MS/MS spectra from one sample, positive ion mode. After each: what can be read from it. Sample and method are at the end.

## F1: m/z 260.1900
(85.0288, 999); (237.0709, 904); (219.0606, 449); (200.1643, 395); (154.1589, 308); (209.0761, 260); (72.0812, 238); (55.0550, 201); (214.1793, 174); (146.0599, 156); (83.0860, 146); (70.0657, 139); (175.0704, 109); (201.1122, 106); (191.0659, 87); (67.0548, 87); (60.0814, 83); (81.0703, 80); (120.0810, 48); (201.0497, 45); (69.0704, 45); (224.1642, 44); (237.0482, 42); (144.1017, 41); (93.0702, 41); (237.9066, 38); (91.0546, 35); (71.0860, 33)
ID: Fragments with one fitting formula: 154.1589 C10H20N+, 83.0860 C6H11+, 81.0703 C6H9+, 72.0812 C4H10N+, 70.0657 C4H8N+, 67.0548 C5H7+, 60.0814 C3H10N+, 55.0550 C4H7+. Elutes at 3.3 min.

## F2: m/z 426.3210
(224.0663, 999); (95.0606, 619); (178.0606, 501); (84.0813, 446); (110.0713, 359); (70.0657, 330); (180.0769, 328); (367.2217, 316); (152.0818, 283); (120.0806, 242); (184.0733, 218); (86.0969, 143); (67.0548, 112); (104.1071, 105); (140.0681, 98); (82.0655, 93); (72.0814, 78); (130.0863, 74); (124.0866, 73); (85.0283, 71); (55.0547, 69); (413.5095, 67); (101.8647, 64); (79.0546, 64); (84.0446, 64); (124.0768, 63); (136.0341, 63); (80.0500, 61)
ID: Fragments with one fitting formula: 104.1071 C5H14NO+, 95.0606 C5H7N2+, 86.0969 C5H12N+, 84.0813 C5H10N+, 84.0446 C4H6NO+, 82.0655 C5H8N+, 80.0500 C5H6N+, 79.0546 C6H7+, 72.0814 C4H10N+, 70.0657 C4H8N+, 67.0548 C5H7+, 55.0547 C4H7+. Often a marker: 84.0813 (lysine or pipecolate immonium), 70.0657 (proline immonium); isomers are possible. Elutes at 3.3 min.

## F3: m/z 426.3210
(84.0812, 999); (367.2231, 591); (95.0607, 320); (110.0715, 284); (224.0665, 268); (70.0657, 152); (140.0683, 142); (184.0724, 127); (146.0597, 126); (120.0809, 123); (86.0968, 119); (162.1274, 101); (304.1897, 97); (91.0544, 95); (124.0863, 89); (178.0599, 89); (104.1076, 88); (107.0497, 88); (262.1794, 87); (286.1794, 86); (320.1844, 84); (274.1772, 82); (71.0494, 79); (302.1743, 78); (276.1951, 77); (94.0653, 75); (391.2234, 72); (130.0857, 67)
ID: Fragments with one fitting formula: 120.0809 C8H10N+, 104.1076 C5H14NO+, 95.0607 C5H7N2+, 94.0653 C6H8N+, 91.0544 C7H7+, 86.0968 C5H12N+, 84.0812 C5H10N+, 70.0657 C4H8N+. Often a marker: 84.0812 (lysine or pipecolate immonium), 70.0657 (proline immonium); isomers are possible. Elutes at 3.3 min.

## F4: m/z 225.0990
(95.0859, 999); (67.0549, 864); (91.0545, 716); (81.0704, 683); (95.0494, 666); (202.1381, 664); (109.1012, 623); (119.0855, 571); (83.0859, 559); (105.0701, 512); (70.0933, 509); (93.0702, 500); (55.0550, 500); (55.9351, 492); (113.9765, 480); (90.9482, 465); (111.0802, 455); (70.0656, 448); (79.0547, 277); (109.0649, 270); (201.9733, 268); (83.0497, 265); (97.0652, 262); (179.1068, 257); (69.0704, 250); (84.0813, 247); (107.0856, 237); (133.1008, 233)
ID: Precursor loses C2H8NO4P to 84.0813. Fragments with one fitting formula: 107.0856 C8H11+, 105.0701 C8H9+, 95.0859 C7H11+, 93.0702 C7H9+, 91.0545 C7H7+, 84.0813 C5H10N+, 83.0859 C6H11+, 81.0704 C6H9+, 79.0547 C6H7+, 70.0656 C4H8N+, 69.0704 C5H9+, 67.0549 C5H7+, 55.0550 C4H7+. Often a marker: 91.0545 (benzyl or tropylium), 84.0813 (lysine or pipecolate immonium), 70.0656 (proline immonium); isomers are possible. Formula candidates: C9H13N4O3+ (76% of fragment height). Elutes at 3.3 min.

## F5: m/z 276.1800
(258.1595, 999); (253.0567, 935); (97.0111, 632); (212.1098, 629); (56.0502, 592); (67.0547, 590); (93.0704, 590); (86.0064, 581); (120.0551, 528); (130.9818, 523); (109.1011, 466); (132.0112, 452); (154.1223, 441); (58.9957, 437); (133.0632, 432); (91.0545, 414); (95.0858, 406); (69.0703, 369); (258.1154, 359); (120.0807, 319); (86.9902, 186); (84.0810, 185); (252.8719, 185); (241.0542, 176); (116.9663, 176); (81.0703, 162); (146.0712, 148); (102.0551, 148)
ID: The ion is C13H26NO5+. This scan alone may not settle the call. Elutes at 3.3 min.

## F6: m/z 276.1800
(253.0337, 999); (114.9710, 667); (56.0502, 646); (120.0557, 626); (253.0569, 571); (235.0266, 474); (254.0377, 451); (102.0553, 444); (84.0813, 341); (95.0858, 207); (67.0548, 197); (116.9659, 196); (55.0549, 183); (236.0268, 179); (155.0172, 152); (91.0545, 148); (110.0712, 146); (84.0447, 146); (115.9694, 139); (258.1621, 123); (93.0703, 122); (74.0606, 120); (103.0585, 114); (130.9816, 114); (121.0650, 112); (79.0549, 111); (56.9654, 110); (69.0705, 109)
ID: The ion is C13H26NO5+. This scan alone may not settle the call. Elutes at 3.3 min.

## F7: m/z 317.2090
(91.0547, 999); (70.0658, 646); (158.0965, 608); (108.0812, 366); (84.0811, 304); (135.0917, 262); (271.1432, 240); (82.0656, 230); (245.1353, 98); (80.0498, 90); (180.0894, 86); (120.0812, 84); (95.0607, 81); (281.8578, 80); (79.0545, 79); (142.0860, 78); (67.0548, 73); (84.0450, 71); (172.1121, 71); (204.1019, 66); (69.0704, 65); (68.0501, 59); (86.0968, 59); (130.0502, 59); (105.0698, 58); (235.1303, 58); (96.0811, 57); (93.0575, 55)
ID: Fragments with one fitting formula: 130.0502 C5H8NO3+, 108.0812 C7H10N+, 96.0811 C6H10N+, 95.0607 C5H7N2+, 91.0547 C7H7+, 86.0968 C5H12N+, 84.0811 C5H10N+, 84.0450 C4H6NO+, 82.0656 C5H8N+, 80.0498 C5H6N+, 79.0545 C6H7+, 70.0658 C4H8N+, 69.0704 C5H9+, 68.0501 C4H6N+, 67.0548 C5H7+. Often a marker: 91.0547 (benzyl or tropylium), 84.0811 (lysine or pipecolate immonium), 70.0658 (proline immonium); isomers are possible. Elutes at 3.3 min.

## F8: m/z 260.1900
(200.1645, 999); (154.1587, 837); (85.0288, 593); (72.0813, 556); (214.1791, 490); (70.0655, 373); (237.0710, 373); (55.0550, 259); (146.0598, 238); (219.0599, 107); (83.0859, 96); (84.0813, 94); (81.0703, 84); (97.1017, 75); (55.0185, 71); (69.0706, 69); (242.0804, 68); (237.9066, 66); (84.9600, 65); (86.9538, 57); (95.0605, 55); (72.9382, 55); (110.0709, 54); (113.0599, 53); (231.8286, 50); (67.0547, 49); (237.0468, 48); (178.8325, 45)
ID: Fragments with one fitting formula: 154.1587 C10H20N+, 97.1017 C7H13+, 84.0813 C5H10N+, 83.0859 C6H11+, 81.0703 C6H9+, 72.0813 C4H10N+, 70.0655 C4H8N+, 69.0706 C5H9+, 55.0550 C4H7+, 55.0185 C3H3O+. Often a marker: 70.0655 (proline immonium); isomers are possible. Elutes at 3.3 min.

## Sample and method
Species: Papio
Mass spectrometer: Q Exactive
Preparation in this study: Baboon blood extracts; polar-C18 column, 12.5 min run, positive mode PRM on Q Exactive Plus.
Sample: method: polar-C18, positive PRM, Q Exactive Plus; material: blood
Study: Massive UTEP BB Pos PRM 04192019
MassIVE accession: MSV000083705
